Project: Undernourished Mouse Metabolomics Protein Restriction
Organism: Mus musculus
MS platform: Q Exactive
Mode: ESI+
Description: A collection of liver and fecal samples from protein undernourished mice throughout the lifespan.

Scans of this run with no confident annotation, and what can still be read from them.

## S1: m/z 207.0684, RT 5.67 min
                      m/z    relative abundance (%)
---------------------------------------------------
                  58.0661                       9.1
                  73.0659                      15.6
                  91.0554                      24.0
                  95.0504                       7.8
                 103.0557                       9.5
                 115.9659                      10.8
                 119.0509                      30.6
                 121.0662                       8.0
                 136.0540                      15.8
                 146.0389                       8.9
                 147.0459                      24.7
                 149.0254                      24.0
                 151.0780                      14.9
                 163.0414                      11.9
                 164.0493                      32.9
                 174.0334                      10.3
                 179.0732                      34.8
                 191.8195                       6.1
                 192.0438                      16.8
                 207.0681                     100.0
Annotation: Losses from the precursor: CO to 179.0732, C2H4O2 to 147.0459. Small ions: 91.0554 C7H7+, 73.0659 C4H9O+. Formula: undetermined. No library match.

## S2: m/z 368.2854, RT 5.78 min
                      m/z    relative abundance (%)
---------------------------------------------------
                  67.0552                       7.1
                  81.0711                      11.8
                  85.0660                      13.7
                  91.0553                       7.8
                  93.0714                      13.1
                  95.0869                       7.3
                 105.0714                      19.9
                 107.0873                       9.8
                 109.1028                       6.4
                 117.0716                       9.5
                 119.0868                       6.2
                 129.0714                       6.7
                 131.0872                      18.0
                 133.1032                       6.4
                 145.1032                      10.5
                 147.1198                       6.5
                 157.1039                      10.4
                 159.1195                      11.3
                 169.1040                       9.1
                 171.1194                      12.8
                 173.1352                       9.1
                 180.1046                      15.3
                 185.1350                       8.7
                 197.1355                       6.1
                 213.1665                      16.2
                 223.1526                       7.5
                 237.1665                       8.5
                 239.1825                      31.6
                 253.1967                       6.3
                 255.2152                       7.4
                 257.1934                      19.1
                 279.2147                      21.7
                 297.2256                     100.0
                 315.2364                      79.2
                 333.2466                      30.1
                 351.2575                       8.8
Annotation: Losses from the precursor: H2O + NH3 to 333.2466. Small ions: 91.0553 C7H7+, 85.0660 C5H9O+, 67.0552 C5H7+. Formula: undetermined. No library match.

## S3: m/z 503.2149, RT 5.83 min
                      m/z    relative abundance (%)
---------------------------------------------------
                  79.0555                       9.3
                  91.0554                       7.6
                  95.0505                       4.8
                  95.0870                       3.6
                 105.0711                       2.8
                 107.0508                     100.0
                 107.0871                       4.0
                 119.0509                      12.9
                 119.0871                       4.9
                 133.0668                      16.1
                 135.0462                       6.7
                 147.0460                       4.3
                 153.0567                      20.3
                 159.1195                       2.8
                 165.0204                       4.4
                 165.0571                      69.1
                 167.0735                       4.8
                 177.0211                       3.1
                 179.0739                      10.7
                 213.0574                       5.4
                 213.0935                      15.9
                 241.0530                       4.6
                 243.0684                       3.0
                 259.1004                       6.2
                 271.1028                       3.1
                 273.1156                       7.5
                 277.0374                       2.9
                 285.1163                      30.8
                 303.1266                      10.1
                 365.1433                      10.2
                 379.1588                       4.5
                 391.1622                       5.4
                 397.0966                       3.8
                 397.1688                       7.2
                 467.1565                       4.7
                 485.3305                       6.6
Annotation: Small ions: 91.0554 C7H7+, 79.0555 C6H7+. Formula: undetermined. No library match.

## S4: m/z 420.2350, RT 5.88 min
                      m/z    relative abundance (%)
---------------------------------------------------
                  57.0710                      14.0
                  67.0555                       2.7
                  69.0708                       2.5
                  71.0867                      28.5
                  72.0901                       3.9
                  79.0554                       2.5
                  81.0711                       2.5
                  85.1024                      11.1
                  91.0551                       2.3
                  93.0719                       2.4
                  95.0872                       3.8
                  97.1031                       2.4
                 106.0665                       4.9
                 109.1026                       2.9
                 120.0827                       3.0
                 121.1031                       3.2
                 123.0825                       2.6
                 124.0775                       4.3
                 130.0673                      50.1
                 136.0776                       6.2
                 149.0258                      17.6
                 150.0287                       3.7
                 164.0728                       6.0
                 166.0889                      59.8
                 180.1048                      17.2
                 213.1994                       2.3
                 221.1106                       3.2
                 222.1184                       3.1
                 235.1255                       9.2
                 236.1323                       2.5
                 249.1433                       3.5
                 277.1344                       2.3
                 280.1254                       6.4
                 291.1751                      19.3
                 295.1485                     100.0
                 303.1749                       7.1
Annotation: Small ions: 71.0867 C5H11+, 57.0710 C4H9+. Formula: undetermined. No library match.

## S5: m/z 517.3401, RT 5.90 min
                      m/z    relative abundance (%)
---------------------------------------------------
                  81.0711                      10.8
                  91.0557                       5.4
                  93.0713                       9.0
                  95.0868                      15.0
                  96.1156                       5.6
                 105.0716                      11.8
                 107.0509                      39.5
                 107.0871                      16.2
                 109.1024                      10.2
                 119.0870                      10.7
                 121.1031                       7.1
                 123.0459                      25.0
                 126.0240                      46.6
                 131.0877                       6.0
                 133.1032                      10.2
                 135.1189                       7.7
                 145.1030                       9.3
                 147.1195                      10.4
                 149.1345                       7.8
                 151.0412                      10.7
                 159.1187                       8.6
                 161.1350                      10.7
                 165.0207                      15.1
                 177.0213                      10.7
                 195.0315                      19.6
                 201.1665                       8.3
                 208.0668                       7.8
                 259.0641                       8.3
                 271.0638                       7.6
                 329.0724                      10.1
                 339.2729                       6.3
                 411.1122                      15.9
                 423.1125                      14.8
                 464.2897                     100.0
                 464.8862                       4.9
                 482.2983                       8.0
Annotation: Small ions: 109.1024 C8H13+, 95.0868 C7H11+, 81.0711 C6H9+. Formula: undetermined. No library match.

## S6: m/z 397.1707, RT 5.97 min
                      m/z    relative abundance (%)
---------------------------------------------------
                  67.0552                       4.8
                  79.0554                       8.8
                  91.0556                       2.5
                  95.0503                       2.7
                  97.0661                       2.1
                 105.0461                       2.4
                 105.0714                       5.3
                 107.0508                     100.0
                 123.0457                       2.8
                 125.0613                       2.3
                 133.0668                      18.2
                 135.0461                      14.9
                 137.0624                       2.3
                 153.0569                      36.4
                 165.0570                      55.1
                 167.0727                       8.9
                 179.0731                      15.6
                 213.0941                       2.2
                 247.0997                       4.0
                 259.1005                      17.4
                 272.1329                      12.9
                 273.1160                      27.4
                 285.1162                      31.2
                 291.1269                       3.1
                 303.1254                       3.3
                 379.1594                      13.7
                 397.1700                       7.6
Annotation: Losses from the precursor: H2O to 379.1594. Small ions: 79.0554 C6H7+. Tentative formulas, best first: C21H25N4O2S+ (score 0.16, explains 97%). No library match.

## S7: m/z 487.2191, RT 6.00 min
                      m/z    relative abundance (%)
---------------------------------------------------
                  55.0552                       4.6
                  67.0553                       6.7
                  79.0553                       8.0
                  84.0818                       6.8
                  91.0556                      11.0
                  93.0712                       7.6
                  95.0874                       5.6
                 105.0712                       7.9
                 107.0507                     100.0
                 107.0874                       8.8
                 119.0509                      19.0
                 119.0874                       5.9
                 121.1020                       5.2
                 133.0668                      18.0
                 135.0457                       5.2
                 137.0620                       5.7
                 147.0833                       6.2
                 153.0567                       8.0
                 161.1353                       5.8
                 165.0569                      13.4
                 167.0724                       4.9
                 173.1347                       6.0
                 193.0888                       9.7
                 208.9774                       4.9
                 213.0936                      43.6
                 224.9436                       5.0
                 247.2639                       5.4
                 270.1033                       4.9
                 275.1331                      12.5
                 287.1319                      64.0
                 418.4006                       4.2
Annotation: Small ions: 84.0818 C5H10N+, 79.0553 C6H7+, 67.0553 C5H7+. Formula: undetermined. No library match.

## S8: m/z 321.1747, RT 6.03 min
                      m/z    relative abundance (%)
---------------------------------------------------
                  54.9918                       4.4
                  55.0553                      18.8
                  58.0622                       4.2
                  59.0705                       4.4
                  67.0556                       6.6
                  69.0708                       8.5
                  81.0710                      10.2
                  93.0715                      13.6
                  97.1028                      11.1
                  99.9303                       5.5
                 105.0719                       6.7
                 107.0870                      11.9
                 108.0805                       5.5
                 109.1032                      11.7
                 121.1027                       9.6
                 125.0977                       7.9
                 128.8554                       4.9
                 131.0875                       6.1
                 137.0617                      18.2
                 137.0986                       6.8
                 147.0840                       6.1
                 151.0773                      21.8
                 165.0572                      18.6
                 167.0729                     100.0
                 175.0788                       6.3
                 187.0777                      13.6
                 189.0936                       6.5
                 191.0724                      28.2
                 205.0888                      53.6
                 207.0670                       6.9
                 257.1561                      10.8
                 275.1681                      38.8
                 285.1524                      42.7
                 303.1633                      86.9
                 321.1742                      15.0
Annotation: Losses from the precursor: H2O to 303.1633, 2 H2O to 285.1524, CH2O2 to 275.1681. Small ions: 81.0710 C6H9+, 69.0708 C5H9+, 55.0553 C4H7+. Formula: undetermined. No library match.

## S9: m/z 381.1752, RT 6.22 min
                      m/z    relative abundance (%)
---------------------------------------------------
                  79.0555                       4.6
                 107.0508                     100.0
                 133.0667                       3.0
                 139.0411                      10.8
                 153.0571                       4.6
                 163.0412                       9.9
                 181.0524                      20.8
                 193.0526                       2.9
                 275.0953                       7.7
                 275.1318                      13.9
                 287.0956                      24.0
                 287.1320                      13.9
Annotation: Tentative formulas, best first: C21H25N4OS+ (score 0.25, explains 98%). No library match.

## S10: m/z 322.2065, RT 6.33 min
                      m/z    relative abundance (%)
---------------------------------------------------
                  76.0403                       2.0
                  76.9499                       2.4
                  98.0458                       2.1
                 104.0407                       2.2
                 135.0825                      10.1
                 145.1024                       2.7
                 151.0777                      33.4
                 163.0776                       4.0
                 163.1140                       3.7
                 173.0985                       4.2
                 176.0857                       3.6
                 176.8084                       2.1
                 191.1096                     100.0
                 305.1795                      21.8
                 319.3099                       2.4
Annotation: Losses from the precursor: NH3 to 305.1795. Tentative formulas, best first: C15H32NO4S+ (score 0.16, explains 65%). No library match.

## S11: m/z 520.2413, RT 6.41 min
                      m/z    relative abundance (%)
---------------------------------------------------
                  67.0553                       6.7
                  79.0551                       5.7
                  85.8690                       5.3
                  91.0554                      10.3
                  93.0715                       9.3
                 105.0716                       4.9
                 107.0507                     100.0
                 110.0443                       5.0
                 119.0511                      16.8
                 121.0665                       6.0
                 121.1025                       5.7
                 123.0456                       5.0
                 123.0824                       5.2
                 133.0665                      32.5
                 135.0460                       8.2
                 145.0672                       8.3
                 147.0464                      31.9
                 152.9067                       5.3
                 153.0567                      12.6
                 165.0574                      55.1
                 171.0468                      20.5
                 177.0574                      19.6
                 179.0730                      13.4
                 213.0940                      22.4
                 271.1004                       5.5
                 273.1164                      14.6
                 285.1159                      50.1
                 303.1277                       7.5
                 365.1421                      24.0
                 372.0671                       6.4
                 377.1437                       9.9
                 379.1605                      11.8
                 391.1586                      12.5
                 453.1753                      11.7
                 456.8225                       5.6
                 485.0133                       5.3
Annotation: Small ions: 91.0554 C7H7+, 79.0551 C6H7+, 67.0553 C5H7+. Formula: undetermined. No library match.

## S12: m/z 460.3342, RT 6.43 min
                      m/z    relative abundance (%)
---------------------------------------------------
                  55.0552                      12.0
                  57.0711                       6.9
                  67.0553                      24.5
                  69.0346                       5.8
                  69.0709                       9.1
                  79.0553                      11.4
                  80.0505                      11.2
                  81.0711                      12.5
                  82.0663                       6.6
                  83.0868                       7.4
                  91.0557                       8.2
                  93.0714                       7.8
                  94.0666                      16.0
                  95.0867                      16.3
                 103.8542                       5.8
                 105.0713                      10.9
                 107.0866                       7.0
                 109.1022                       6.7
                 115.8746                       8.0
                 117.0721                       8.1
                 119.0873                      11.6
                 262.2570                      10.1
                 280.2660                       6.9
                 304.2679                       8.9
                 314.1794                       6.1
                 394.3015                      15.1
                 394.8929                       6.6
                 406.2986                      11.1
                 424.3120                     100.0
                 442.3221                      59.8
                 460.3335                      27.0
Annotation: Losses from the precursor: H2O to 442.3221, 2 H2O to 424.3120. Small ions: 95.0867 C7H11+, 81.0711 C6H9+, 67.0553 C5H7+. Formula: undetermined. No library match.

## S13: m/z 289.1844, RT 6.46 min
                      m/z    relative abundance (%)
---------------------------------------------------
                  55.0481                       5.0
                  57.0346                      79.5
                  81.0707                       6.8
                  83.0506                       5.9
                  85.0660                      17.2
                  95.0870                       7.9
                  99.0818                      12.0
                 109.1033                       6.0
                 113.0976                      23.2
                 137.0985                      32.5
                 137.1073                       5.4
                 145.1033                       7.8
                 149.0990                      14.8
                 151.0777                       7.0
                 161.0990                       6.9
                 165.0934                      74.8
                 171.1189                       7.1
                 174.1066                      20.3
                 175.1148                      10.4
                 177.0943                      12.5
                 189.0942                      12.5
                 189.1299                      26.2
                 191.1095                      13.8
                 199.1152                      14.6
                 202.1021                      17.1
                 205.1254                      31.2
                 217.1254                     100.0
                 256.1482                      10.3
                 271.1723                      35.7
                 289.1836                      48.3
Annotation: Losses from the precursor: H2O to 271.1723. Small ions: 85.0660 C5H9O+, 81.0707 C6H9+, 57.0346 C3H5O+. Tentative formulas, best first: C15H29O3S+ (score 0.44, explains 83%). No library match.

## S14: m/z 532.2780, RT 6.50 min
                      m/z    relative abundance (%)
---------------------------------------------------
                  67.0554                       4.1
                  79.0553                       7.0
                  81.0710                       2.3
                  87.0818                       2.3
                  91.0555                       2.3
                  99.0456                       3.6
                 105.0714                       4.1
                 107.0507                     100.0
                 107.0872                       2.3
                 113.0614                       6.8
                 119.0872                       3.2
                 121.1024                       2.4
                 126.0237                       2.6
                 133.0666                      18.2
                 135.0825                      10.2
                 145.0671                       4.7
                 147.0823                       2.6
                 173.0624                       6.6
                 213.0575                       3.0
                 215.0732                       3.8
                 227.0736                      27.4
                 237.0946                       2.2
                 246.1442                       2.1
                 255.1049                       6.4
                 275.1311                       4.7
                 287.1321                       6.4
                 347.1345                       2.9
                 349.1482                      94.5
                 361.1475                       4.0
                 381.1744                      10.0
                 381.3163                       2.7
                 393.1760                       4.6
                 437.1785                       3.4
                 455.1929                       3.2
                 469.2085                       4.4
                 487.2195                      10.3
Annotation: Losses from the precursor: C2H7N to 487.2195. Small ions: 79.0553 C6H7+. Formula: undetermined. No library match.

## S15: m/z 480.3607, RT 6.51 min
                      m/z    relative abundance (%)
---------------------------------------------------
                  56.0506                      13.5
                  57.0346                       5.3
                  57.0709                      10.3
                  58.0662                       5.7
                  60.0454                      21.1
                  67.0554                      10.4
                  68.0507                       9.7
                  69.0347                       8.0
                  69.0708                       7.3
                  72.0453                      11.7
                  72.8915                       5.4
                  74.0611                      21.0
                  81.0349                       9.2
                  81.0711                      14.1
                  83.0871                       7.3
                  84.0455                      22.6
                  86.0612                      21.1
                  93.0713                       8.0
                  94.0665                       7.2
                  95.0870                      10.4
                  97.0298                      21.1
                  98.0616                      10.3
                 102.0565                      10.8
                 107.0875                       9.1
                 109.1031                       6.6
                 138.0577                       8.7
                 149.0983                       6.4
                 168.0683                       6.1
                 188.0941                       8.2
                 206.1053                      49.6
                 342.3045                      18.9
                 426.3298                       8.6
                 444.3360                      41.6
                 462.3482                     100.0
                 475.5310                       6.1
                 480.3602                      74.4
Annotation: Losses from the precursor: H2O to 462.3482. Small ions: 86.0612 C4H8NO+, 84.0455 C4H6NO+, 60.0454 C2H6NO+. Tentative formulas, best first: C30H46N3O2+ (score 0.25, explains 77%). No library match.

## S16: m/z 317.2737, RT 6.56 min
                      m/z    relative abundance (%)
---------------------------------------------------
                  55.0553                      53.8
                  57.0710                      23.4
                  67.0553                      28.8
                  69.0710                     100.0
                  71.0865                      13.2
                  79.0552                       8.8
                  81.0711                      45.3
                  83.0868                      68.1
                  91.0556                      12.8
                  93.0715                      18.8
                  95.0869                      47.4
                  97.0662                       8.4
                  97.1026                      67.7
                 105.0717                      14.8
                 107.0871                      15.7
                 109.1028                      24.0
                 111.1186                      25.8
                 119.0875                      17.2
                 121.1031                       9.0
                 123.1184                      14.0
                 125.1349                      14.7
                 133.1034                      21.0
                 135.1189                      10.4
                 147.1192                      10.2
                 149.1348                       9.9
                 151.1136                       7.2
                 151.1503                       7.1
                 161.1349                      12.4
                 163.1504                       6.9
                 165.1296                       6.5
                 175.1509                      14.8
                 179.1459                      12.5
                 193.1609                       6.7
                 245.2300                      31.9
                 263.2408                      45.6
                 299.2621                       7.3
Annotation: Losses from the precursor: 3 H2O to 263.2408. Small ions: 83.0868 C6H11+, 69.0710 C5H9+, 55.0553 C4H7+. Formula: undetermined. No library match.
